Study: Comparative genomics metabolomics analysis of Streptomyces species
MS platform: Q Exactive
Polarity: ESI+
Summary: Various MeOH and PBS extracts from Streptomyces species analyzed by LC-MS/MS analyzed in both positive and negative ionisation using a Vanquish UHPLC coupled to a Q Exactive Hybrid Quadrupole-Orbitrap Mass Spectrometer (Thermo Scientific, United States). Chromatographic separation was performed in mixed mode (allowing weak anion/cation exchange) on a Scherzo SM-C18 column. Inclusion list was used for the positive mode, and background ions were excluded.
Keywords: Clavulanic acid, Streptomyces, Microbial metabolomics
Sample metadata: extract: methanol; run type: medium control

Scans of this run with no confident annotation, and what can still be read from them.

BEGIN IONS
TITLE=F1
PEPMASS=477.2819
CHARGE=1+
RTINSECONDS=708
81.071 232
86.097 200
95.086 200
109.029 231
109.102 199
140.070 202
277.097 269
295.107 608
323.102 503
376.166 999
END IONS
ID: Low-mass fragments fit 140.070 C7H10NO2+, 109.102 C8H13+, 109.029 C6H5O2+, 95.086 C7H11+, 86.097 C5H12N+. Commonly read as 86.097 (leucine or isoleucine immonium), though other structures fit.

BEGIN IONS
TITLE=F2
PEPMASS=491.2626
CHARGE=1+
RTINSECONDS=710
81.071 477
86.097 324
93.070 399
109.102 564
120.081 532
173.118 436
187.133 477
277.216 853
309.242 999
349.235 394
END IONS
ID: Low-mass fragments fit 173.118 C9H17O3+, 120.081 C8H10N+, 109.102 C8H13+, 93.070 C7H9+, 86.097 C5H12N+, 81.071 C6H9+. Commonly read as 120.081 (phenylalanine immonium), 86.097 (leucine or isoleucine immonium), though other structures fit.

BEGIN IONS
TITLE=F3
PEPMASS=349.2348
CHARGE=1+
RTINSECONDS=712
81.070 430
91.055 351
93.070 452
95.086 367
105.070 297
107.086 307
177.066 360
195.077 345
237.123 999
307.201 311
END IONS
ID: Ion formula probably C19H34NaO4+. Another ion of the same compound would help confirm this. Confidence 0.83.
Peaks:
  107.086 C8H11+
  105.070 C8H9+
  95.086 C7H11+
  93.070 C7H9+
  91.055 C7H7+
  81.070 C6H9+

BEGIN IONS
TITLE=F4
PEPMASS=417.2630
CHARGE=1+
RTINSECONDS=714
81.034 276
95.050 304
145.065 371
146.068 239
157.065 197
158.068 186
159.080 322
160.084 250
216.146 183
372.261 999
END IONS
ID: Low-mass fragments fit 159.080 C11H11O+, 145.065 C10H9O+, 95.050 C6H7O+, 81.034 C5H5O+.

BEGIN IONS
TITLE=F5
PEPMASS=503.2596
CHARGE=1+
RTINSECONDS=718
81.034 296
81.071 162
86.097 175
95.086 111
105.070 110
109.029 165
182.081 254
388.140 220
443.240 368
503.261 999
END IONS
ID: Candidate ion formulas, none certain: C23H39N2O10+ 0.57. If C23H39N2O10+: fragments: 443.240 C21H35N2O8+, 182.081 C9H12NO3+, 109.029 C6H5O2+, 105.070 C8H9+, 95.086 C7H11+, 86.097 C5H12N+, 81.071 C6H9+, 81.034 C5H5O+. Neutral losses: C2H4O2 to 443.240.

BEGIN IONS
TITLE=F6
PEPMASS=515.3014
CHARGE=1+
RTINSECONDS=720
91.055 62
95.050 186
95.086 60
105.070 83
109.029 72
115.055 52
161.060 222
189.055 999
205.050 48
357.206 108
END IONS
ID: Ion formula probably C30H43O7+. Confidence 0.65.
Peaks:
  357.206 C22H29O4+
  205.050 C11H9O4+
  189.055 C11H9O3+
  161.060 C10H9O2+
  115.055 C9H7+
  109.029 C6H5O2+
  105.070 C8H9+
  95.086 C7H11+
  95.050 C6H7O+
  91.055 C7H7+

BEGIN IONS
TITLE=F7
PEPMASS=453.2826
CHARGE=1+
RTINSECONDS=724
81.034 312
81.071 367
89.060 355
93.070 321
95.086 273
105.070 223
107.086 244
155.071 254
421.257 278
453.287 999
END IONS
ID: Neutral losses: CH4O to 421.257. Low-mass fragments fit 155.071 C8H11O3+, 107.086 C8H11+, 105.070 C8H9+, 95.086 C7H11+, 93.070 C7H9+, 89.060 C4H9O2+, 81.034 C5H5O+. Commonly read as 89.060 (polyethylene glycol unit), though other structures fit.

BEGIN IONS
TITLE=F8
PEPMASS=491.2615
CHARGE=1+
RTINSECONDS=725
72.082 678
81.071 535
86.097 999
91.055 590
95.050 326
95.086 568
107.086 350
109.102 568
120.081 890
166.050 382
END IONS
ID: Low-mass fragments fit 120.081 C8H10N+, 109.102 C8H13+, 107.086 C8H11+, 95.050 C6H7O+, 91.055 C7H7+, 86.097 C5H12N+. Commonly read as 120.081 (phenylalanine immonium), 91.055 (benzyl or tropylium), 86.097 (leucine or isoleucine immonium), though other structures fit.

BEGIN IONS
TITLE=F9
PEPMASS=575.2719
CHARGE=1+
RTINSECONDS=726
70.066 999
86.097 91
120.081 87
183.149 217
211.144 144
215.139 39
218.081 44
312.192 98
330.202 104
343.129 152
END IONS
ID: Low-mass fragments fit 120.081 C8H10N+, 86.097 C5H12N+.

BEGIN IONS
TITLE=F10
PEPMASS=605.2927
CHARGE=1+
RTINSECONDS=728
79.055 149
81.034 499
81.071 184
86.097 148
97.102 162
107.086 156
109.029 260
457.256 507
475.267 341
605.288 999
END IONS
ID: Low-mass fragments fit 109.029 C6H5O2+, 107.086 C8H11+, 97.102 C7H13+, 86.097 C5H12N+, 79.055 C6H7+. Commonly read as 86.097 (leucine or isoleucine immonium), though other structures fit.

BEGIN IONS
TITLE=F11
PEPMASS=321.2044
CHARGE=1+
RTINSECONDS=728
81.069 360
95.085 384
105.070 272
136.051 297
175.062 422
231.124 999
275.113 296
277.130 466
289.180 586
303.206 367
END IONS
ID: Neutral losses: CH4O to 289.180. Low-mass fragments fit 105.070 C8H9+.

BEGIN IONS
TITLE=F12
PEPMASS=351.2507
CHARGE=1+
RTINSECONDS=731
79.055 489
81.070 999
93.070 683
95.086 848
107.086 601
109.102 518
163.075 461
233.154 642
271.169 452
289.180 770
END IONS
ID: Low-mass fragments fit 109.102 C8H13+, 107.086 C8H11+, 95.086 C7H11+, 93.070 C7H9+, 81.070 C6H9+.

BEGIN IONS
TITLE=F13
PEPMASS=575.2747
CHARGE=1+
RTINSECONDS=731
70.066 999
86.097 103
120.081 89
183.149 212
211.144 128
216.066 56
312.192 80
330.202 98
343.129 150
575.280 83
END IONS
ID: Low-mass fragments fit 120.081 C8H10N+, 86.097 C5H12N+.

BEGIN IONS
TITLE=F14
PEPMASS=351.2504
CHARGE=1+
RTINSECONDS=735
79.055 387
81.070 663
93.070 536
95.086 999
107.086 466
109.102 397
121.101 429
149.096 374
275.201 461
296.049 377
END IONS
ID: Candidate ion formulas, none certain: C19H36NaO4+ 0.12. Low-mass fragments fit 149.096 C10H13O+, 121.101 C9H13+, 109.102 C8H13+, 107.086 C8H11+, 95.086 C7H11+, 93.070 C7H9+, 81.070 C6H9+, 79.055 C6H7+.

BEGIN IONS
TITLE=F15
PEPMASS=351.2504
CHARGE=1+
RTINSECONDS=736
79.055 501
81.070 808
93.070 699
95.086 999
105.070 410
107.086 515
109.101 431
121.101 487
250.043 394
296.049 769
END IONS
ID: Low-mass fragments fit 121.101 C9H13+, 109.101 C8H13+, 107.086 C8H11+, 105.070 C8H9+, 95.086 C7H11+, 93.070 C7H9+, 81.070 C6H9+, 79.055 C6H7+.

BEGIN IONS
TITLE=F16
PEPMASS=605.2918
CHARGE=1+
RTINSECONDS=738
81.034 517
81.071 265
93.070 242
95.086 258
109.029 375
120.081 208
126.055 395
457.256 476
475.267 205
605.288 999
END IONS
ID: Low-mass fragments fit 126.055 C6H8NO2+, 120.081 C8H10N+, 109.029 C6H5O2+, 95.086 C7H11+, 93.070 C7H9+. Commonly read as 120.081 (phenylalanine immonium), though other structures fit.

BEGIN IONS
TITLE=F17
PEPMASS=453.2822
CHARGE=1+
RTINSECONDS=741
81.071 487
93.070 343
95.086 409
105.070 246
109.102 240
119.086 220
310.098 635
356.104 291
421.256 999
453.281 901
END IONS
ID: Neutral losses: CH4O to 421.256. Low-mass fragments fit 119.086 C9H11+, 109.102 C8H13+, 105.070 C8H9+, 95.086 C7H11+, 93.070 C7H9+.

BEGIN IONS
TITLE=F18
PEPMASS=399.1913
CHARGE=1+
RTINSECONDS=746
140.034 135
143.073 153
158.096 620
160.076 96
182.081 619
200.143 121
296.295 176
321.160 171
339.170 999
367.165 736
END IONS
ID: Candidate ion formulas, none certain: C22H27N2O5+ 0.90. The first would be C22H26N2O5 as [M+H]+. If C22H27N2O5+: assigned ions: 367.165 C21H23N2O4+, 339.170 C20H23N2O3+, 321.160 C20H21N2O2+, 200.143 C14H18N+, 182.081 C9H12NO3+, 160.076 C10H10NO+, 158.096 C11H12N+, 140.034 C6H6NO3+. Neutral losses: CH4O to 367.165, C2H4O2 to 339.170.

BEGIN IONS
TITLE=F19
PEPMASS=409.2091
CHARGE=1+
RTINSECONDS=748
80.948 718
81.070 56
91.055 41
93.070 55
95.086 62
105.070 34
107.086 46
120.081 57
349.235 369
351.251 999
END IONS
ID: Low-mass fragments fit 120.081 C8H10N+, 95.086 C7H11+, 93.070 C7H9+, 81.070 C6H9+.

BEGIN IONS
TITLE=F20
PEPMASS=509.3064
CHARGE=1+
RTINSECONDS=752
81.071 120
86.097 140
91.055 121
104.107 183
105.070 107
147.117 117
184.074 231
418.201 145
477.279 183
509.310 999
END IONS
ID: Low-mass fragments fit 147.117 C11H15+, 105.070 C8H9+, 104.107 C5H14NO+, 91.055 C7H7+, 86.097 C5H12N+. Commonly read as 104.107 (choline), 91.055 (benzyl or tropylium), though other structures fit.

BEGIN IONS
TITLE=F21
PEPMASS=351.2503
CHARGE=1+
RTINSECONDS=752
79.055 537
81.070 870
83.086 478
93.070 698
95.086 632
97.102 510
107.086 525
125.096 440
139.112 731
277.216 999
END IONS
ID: C19H36NaO4+; most likely C19H36O4 as [M+Na]+. No structure assigned. This scan alone may not settle the call. Confidence 0.76.
Peaks:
  277.216 C18H29O2+
  139.112 C9H15O+
  125.096 C8H13O+
  107.086 C8H11+
  97.102 C7H13+
  95.086 C7H11+
  93.070 C7H9+
  83.086 C6H11+
  81.070 C6H9+
  79.055 C6H7+

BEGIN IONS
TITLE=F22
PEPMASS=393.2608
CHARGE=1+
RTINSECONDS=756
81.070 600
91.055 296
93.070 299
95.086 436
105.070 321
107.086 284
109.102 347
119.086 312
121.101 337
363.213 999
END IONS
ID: Low-mass fragments fit 121.101 C9H13+, 119.086 C9H11+, 109.102 C8H13+, 107.086 C8H11+, 105.070 C8H9+, 95.086 C7H11+, 93.070 C7H9+, 91.055 C7H7+, 81.070 C6H9+. Commonly read as 91.055 (benzyl or tropylium), though other structures fit.

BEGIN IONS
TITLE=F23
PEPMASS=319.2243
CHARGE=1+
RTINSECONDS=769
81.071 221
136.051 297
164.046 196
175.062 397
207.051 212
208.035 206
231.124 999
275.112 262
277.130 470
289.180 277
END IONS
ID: Low-mass fragments fit 81.071 C6H9+.

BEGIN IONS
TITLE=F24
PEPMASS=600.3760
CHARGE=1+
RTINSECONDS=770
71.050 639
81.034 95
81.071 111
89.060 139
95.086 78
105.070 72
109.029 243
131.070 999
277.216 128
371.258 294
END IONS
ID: Low-mass fragments fit 131.070 C6H11O3+, 109.029 C6H5O2+, 105.070 C8H9+, 95.086 C7H11+, 89.060 C4H9O2+, 81.034 C5H5O+.

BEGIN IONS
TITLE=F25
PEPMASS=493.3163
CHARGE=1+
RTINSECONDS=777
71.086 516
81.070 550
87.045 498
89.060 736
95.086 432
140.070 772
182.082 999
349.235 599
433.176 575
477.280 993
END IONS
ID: Low-mass fragments fit 140.070 C7H10NO2+, 95.086 C7H11+, 89.060 C4H9O2+, 87.045 C4H7O2+, 81.070 C6H9+. Commonly read as 89.060 (polyethylene glycol unit), though other structures fit.

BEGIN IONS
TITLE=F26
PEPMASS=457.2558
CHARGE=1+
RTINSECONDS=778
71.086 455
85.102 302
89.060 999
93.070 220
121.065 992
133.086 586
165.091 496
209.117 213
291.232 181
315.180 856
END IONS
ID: Candidate ion formulas, none certain: C25H38NaO6+ 0.21. Low-mass fragments fit 133.086 C6H13O3+, 121.065 C8H9O+, 93.070 C7H9+, 89.060 C4H9O2+, 85.102 C6H13+. Commonly read as 133.086 (polyethylene glycol unit), 89.060 (polyethylene glycol unit), though other structures fit.

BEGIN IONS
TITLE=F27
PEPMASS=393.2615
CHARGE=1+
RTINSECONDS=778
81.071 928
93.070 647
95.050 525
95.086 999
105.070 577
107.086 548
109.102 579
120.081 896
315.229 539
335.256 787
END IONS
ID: Low-mass fragments fit 120.081 C8H10N+, 109.102 C8H13+, 107.086 C8H11+, 105.070 C8H9+, 95.086 C7H11+, 95.050 C6H7O+, 93.070 C7H9+. Commonly read as 120.081 (phenylalanine immonium), though other structures fit.

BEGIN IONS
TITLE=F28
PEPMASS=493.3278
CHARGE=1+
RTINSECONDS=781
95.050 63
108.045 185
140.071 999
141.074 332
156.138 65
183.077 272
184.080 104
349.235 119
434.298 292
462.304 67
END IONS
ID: Low-mass fragments fit 156.138 C9H18NO+, 140.071 C7H10NO2+, 108.045 C6H6NO+, 95.050 C6H7O+.

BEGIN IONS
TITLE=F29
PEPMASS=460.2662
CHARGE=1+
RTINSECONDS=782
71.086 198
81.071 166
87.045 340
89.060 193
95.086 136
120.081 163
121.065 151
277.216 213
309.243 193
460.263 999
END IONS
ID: Low-mass fragments fit 121.065 C8H9O+, 120.081 C8H10N+, 95.086 C7H11+, 89.060 C4H9O2+, 87.045 C4H7O2+, 81.071 C6H9+. Commonly read as 120.081 (phenylalanine immonium), 89.060 (polyethylene glycol unit), though other structures fit.

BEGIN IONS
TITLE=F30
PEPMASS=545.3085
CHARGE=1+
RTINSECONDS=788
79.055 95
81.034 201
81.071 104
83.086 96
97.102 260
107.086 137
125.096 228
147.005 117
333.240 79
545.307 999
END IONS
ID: Ion formula probably C29H46NaO8+. Confidence 0.60.
Peaks:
  545.307 precursor
  333.240 C19H34NaO3+
  147.005 C6H4NaO3+
  125.096 C8H13O+
  107.086 C8H11+
  97.102 C7H13+
  83.086 C6H11+
  81.071 C6H9+
  81.034 C5H5O+
  79.055 C6H7+
